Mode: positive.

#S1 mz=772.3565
peak 185.0892 4
peak 227.1114 12
peak 230.1113 3
peak 244.1384 8 C9H18N5O3+
peak 366.1637 12
peak 367.1638 3
peak 379.2015 2
peak 390.1772 3
peak 407.2023 3
peak 529.2263 3
peak 609.2924 8
peak 610.2903 4
peak 672.3513 4
peak 772.3557 100 C35H50N9O11+ precursor
What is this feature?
Likely formula C35H49N9O11 ([M+H]+, ion C35H50N9O11+). This scan alone may not settle the call. Observed at 152 s.
Ranked candidates for C35H49N9O11 [M+H]+: 0.16 N=C(N)NCCCC(NC(=O)C(N)CO)C(=O)NC(Cc1ccc(O)cc1)C(=O)N1CCCC1C(=O)NC(CO)C(=O)NC(Cc1ccc(O)cc1)C(=O)O (in silico); 0.84 other

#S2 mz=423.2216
peak 70.0646 23 C4H8N+
peak 84.0434 31 C4H6NO+
peak 86.0955 63 C5H12N+
peak 110.0698 40 C5H8N3+
peak 120.0794 38
peak 129.1007 89
peak 131.1161 65 C6H15N2O+
peak 136.0743 100 C8H10NO+
peak 140.0696 41 C7H10NO2+
peak 182.0793 50 C9H12NO3+
peak 231.1224 29 C12H15N4O+
peak 247.1053 31 C13H15N2O3+
peak 292.1277 60 C14H18N3O4+
peak 293.1153 33
What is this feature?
Tentatively Leu-Gln-Tyr, CC(C)CC(N)C(=O)NC(CCC(N)=O)C(=O)NC(Cc1ccc(O)cc1)C(=O)O or a related isomer (C20H30N4O6, [M+H]+). Observed at 153 s.
Ranked candidates for C20H30N4O6 [M+H]+: 0.08 Leu-Gln-Tyr, CC(C)CC(N)C(=O)NC(CCC(N)=O)C(=O)NC(Cc1ccc(O)cc1)C(=O)O; 0.04 Ile-Gln-Tyr, CCC(C)C(N)C(=O)NC(CCC(N)=O)C(=O)NC(Cc1ccc(O)cc1)C(=O)O; 0.88 other

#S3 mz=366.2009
peak 86.0957 90 C5H12N+
peak 87.0992 8
peak 110.0698 14 C5H8N3+
peak 119.0462 8
peak 123.0425 9 C7H7O2+
peak 129.1009 16
peak 136.0738 100 C8H10NO+
peak 147.0426 9 C9H7O2+
peak 157.1325 45 C8H17N2O+
peak 165.0534 62 C9H9O3+
peak 182.0806 85 C9H12NO3+
peak 183.0825 10
peak 185.1264 10 C9H17N2O2+
peak 253.1178 21 C12H17N2O4+
What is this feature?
Likely formula C18H27N3O5 ([M+H]+, ion C18H28N3O5+). Likely class: Polypeptides. Observed at 155 s.
Ranked candidates for C18H27N3O5 [M+H]+: 0.07 Ile-Ala-Tyr, CCC(C)C(N)C(=O)NC(C)C(=O)NC(Cc1ccc(O)cc1)C(=O)O; 0.06 Leu-Ala-Tyr, CC(C)CC(N)C(=O)NC(C)C(=O)NC(Cc1ccc(O)cc1)C(=O)O; 0.87 other

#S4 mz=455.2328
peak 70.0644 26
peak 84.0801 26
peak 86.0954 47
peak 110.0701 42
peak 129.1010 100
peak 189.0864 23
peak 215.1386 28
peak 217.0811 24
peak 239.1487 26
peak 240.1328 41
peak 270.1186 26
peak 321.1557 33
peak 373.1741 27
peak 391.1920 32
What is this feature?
Fragments with one fitting formula: 86.0954 C5H12N+, 84.0801 C5H10N+, 70.0644 C4H8N+. Possible markers: 86.0954 (leucine or isoleucine immonium), 84.0801 (lysine or pipecolate immonium), 70.0644 (proline immonium). Observed at 156 s.

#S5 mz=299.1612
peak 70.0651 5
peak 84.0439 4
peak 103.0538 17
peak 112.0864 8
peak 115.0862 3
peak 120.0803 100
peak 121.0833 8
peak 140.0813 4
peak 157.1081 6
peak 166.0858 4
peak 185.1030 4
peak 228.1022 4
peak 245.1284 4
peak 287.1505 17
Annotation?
Fragments with one fitting formula: 103.0538 C8H7+. Observed at 159 s.

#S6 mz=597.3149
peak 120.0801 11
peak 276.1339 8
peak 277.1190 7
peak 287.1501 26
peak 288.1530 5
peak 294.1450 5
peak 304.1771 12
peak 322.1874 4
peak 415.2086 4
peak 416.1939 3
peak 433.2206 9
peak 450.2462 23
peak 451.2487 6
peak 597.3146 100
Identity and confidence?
Ranked ion formulas (unconfirmed): C33H45N2O8+ (score 0.15, explains 97%). Observed at 159 s.

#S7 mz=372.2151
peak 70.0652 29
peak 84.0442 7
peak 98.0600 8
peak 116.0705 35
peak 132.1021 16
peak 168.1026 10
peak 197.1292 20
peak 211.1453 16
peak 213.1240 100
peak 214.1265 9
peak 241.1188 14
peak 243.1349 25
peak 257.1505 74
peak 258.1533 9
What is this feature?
Fragments with one fitting formula: 116.0705 C5H10NO2+, 98.0600 C5H8NO+, 84.0442 C4H6NO+, 70.0652 C4H8N+. Possible markers: 70.0652 (proline immonium). Observed at 162 s.

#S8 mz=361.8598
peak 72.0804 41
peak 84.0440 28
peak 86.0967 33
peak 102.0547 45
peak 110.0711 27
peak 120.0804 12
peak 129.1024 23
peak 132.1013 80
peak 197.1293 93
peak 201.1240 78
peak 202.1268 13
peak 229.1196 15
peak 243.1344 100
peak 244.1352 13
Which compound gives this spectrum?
Fragments with one fitting formula: 132.1013 C6H14NO2+, 102.0547 C4H8NO2+, 86.0967 C5H12N+, 84.0440 C4H6NO+, 72.0804 C4H10N+. Possible markers: 86.0967 (leucine or isoleucine immonium), 84.0440 (glutamate or glutamine fragment). Observed at 163 s.

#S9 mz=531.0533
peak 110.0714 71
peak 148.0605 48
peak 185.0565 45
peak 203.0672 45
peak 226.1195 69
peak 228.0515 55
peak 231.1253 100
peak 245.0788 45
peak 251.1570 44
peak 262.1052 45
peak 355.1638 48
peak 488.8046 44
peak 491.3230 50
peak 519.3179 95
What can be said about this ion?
Unassigned. Observed at 165 s.

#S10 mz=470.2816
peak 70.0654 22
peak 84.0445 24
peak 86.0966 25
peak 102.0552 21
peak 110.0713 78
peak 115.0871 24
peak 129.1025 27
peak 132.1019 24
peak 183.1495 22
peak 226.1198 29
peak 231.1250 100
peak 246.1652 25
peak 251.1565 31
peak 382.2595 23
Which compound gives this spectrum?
Fragments with one fitting formula: 132.1019 C6H14NO2+, 102.0552 C4H8NO2+, 86.0966 C5H12N+, 84.0445 C4H6NO+, 70.0654 C4H8N+. Possible markers: 86.0966 (leucine or isoleucine immonium), 84.0445 (glutamate or glutamine fragment), 70.0654 (proline immonium). Observed at 166 s.

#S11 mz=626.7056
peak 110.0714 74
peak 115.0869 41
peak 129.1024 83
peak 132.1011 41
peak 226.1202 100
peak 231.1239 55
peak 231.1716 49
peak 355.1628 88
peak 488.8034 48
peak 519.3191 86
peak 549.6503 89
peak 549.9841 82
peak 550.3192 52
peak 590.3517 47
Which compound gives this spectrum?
No annotation. Observed at 166 s.

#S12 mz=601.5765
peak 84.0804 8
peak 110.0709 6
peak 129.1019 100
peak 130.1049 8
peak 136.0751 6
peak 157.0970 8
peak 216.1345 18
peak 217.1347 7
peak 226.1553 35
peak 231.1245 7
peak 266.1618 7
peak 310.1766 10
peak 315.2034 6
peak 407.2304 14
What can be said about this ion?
Fragments with one fitting formula: 136.0751 C8H10NO+, 84.0804 C5H10N+. Observed at 169 s.

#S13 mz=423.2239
peak 119.0483 5 C8H7O+
peak 132.1011 6 C6H14NO2+
peak 136.0750 100 C8H10NO+
peak 137.0782 10
peak 147.0433 7 C9H7O2+
peak 181.0968 26 C9H13N2O2+
peak 197.1281 8 C10H17N2O2+
peak 202.0861 5
peak 242.1497 18
peak 243.1342 11
peak 258.0757 4
peak 275.1022 3
peak 292.1288 5
Identity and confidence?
Ion formula probably C20H31N4O6+. This scan alone may not settle the call. Observed at 170 s.
Ranked candidates for C20H30N4O6 [M+H]+: 0.22 Tyr-Gln-Leu, CC(C)CC(NC(=O)C(CCC(N)=O)NC(=O)C(N)Cc1ccc(O)cc1)C(=O)O; 0.07 Tyr-Gln-Ile, CCC(C)C(NC(=O)C(CCC(N)=O)NC(=O)C(N)Cc1ccc(O)cc1)C(=O)O; 0.71 other

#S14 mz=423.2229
peak 91.0534 3
peak 119.0481 6 C8H7O+
peak 132.1009 7 C6H14NO2+
peak 136.0746 100 C8H10NO+
peak 137.0778 10
peak 147.0428 7 C9H7O2+
peak 181.0963 24 C9H13N2O2+
peak 197.1276 9 C10H17N2O2+
peak 202.0853 5 C12H12NO2+
peak 242.1491 18
peak 243.1337 10 C14H17N3O+•
peak 258.0751 4
peak 292.1286 4
Best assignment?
Likely formula C20H30N4O6 ([M+H]+, ion C20H31N4O6+). This scan alone may not settle the call. Observed at 172 s.
Ranked candidates for C20H30N4O6 [M+H]+: 0.25 Tyr-Gln-Leu, CC(C)CC(NC(=O)C(CCC(N)=O)NC(=O)C(N)Cc1ccc(O)cc1)C(=O)O; 0.08 Tyr-Gln-Ile, CCC(C)C(NC(=O)C(CCC(N)=O)NC(=O)C(N)Cc1ccc(O)cc1)C(=O)O; 0.67 other

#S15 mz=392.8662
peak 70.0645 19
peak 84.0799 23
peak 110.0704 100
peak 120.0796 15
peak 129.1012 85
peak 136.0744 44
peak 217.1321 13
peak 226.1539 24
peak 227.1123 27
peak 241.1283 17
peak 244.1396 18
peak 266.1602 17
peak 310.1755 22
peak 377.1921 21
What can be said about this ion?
Fragments with one fitting formula: 84.0799 C5H10N+, 70.0645 C4H8N+. Possible markers: 84.0799 (lysine or pipecolate immonium), 70.0645 (proline immonium). Observed at 172 s.

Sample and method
Sample origin: Mus musculus
Acquired on: impact
This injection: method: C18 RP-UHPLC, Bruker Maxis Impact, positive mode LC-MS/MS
